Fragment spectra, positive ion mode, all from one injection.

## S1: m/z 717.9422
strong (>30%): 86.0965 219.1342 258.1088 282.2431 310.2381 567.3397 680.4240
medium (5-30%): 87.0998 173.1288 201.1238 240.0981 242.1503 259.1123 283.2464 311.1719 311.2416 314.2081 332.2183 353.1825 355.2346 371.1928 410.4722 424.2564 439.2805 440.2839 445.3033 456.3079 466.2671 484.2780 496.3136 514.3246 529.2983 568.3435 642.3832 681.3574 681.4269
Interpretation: Small ions: 173.1288 C8H17N2O2+, 86.0965 C5H12N+. Commonly read as 86.0965 (leucine or isoleucine immonium), though other structures fit. Elutes at 28.3 min.

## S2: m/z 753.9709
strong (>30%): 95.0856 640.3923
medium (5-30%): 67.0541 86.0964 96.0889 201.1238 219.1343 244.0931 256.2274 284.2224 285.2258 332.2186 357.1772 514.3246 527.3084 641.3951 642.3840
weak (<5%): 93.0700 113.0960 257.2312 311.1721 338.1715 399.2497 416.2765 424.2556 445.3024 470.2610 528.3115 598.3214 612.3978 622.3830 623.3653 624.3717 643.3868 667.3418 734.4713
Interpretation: Small ions: 95.0856 C7H11+, 86.0964 C5H12N+, 67.0541 C5H7+. Commonly read as 86.0964 (leucine or isoleucine immonium), though other structures fit. Elutes at 28.3 min.

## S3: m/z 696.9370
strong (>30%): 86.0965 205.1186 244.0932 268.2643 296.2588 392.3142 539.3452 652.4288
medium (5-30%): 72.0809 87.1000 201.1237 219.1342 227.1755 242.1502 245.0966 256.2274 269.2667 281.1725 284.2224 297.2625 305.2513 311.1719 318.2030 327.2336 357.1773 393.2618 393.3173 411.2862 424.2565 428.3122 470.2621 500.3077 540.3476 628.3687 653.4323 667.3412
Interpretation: Small ions: 86.0965 C5H12N+, 72.0809 C4H10N+. Commonly read as 86.0965 (leucine or isoleucine immonium), though other structures fit. Elutes at 28.3 min.

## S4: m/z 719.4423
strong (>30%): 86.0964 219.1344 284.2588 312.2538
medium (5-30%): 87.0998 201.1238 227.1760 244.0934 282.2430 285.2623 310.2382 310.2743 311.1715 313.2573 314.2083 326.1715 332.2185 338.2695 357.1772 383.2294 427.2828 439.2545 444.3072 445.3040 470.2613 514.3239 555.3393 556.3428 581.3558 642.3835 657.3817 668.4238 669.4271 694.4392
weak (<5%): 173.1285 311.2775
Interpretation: Small ions: 86.0964 C5H12N+. Commonly read as 86.0964 (leucine or isoleucine immonium), though other structures fit. Ranked ion formulas (unconfirmed): C34H63N4O12+ 0.10. Elutes at 28.5 min.

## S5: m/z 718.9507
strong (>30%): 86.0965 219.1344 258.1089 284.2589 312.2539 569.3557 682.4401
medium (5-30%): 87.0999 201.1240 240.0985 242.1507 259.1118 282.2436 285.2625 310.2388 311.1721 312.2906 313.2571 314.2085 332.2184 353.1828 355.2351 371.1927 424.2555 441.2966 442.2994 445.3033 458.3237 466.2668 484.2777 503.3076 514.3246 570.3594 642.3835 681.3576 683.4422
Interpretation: Small ions: 86.0965 C5H12N+. Commonly read as 86.0965 (leucine or isoleucine immonium), though other structures fit. Elutes at 28.8 min.

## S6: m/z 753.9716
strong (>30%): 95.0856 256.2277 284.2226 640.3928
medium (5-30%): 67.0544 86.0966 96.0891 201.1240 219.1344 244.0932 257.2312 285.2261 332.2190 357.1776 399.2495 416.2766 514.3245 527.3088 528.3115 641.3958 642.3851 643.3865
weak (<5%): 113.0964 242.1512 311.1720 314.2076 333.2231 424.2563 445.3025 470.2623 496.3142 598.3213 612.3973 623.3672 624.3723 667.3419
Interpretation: Small ions: 95.0856 C7H11+, 86.0966 C5H12N+, 67.0544 C5H7+. Commonly read as 86.0966 (leucine or isoleucine immonium), though other structures fit. Elutes at 28.8 min.

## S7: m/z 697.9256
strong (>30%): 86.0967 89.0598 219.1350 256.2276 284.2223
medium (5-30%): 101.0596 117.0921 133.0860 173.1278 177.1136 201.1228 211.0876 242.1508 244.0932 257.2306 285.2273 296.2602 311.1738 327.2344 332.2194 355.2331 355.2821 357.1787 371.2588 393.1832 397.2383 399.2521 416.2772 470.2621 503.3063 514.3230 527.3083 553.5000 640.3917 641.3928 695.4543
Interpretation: Small ions: 89.0598 C4H9O2+, 86.0967 C5H12N+. Commonly read as 89.0598 (polyethylene glycol unit), 86.0967 (leucine or isoleucine immonium), though other structures fit. Elutes at 28.9 min.

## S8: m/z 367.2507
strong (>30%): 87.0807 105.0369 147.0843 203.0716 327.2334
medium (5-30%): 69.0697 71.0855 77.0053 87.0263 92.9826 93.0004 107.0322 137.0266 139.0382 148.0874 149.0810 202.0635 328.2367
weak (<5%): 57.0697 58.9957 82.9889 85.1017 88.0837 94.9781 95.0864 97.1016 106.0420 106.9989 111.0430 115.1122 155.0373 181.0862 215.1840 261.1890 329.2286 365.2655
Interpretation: Tentative composition C18H39O5S+. A better scan would help confirm this. Confidence 0.80. Elutes at 29.0 min.
Possible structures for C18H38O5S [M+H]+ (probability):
  2-hexadecoxyethyl hydrogen sulfate, CCCCCCCCCCCCCCCCOCCOS(=O)(=O)O (0.14)
  {[(12S)-12-hydroxyoctadecyl]oxy}sulfonic acid, CCCCCCC(O)CCCCCCCCCCCOS(=O)(=O)O (0.06)
  4-(2-dodecoxyethoxy)butane-1-sulfonic acid, CCCCCCCCCCCCOCCOCCCCS(=O)(=O)O (0.05)
  something else (0.75)
Annotated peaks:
  69.0697: C5H9+
  71.0855: C5H11+
  77.0053: C2H5OS+
  87.0263: C4H7S+
  87.0807: C5H11O+
  92.9826: CHO5+
  93.0004: C2H5O2S+
  105.0369: C4H9OS+
  137.0266: C4H9O3S+
  147.0843: C7H15OS+
  149.0810: C6H13O4+
  215.1840: C13H27S+

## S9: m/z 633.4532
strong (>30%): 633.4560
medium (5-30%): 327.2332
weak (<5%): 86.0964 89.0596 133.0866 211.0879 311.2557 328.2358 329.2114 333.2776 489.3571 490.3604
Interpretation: Small ions: 133.0866 C6H13O3+, 89.0596 C4H9O2+, 86.0964 C5H12N+. Commonly read as 89.0596 (polyethylene glycol unit), though other structures fit. Elutes at 29.0 min.

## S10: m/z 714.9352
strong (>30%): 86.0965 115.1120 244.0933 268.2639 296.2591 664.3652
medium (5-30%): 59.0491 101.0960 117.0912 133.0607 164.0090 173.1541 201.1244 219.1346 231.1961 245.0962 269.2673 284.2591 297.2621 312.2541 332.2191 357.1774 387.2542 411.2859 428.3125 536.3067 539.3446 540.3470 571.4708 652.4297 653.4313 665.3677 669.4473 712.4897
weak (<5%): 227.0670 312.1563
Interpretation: Small ions: 173.1541 C10H21O2+, 117.0912 C6H13O2+, 115.1120 C7H15O+, 86.0965 C5H12N+, 59.0491 C3H7O+. Commonly read as 86.0965 (leucine or isoleucine immonium), though other structures fit. Elutes at 29.3 min.

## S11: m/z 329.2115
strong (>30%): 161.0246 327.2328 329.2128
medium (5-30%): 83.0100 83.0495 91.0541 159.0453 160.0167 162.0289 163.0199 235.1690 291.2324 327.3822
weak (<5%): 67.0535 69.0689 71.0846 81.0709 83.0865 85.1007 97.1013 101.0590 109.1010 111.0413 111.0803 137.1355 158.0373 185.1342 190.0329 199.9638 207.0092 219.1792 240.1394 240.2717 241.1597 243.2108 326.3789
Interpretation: Tentative composition C21H29O3+. This spectrum alone may not be enough to confirm it. Elutes at 29.5 min.

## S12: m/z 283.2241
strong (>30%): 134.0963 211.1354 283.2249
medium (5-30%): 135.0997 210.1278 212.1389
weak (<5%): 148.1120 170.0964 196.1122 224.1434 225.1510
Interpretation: C20H28N+; most likely C20H27N as [M+H]+. No structure assigned. Likely class: Benzene and substituted derivatives. What was isolated is the M+1 isotope of that ion. Confidence 0.87. Elutes at 30.4 min.

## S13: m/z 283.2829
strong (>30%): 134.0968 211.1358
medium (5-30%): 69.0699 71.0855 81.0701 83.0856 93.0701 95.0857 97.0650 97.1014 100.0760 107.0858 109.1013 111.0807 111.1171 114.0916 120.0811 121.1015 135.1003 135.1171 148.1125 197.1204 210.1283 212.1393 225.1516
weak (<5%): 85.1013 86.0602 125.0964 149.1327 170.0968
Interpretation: Small ions: 83.0856 C6H11+, 81.0701 C6H9+, 71.0855 C5H11+, 69.0699 C5H9+. Elutes at 30.5 min.

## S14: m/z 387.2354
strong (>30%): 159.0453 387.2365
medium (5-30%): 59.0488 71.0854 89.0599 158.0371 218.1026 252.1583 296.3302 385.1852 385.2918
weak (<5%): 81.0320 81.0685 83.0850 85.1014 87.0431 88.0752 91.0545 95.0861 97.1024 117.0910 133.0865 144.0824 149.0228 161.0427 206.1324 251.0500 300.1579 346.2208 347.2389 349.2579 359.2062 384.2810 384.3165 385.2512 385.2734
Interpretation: Small ions: 133.0865 C6H13O3+, 95.0861 C7H11+, 91.0545 C7H7+, 89.0599 C4H9O2+, 85.1014 C6H13+, 83.0850 C6H11+, 71.0854 C5H11+, 59.0488 C3H7O+. Commonly read as 89.0599 (polyethylene glycol unit), though other structures fit. Elutes at 30.5 min.

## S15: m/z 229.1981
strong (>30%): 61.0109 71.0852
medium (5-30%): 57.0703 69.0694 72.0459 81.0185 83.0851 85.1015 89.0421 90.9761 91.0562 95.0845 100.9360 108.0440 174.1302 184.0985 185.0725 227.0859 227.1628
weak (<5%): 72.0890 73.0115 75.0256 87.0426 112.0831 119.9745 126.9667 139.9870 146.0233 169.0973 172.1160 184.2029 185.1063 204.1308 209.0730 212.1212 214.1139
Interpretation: Tentative composition C14H29S+. Confidence 0.81. Elutes at 30.5 min.
Annotated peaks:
  57.0703: C4H9+
  61.0109: C2H5S+
  69.0694: C5H9+
  71.0852: C5H11+
  73.0115: C3H5S+
  75.0256: C3H7S+
  83.0851: C6H11+
  85.1015: C6H13+
  89.0421: C4H9S+

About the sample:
Organism or sample type: Pseudomonas fluorescens
MS platform: maXis
Preparation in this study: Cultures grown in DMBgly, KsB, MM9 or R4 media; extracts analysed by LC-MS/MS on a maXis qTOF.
Strain: Pf0-1 LK194 Gac+
Medium: DMBgly
Study: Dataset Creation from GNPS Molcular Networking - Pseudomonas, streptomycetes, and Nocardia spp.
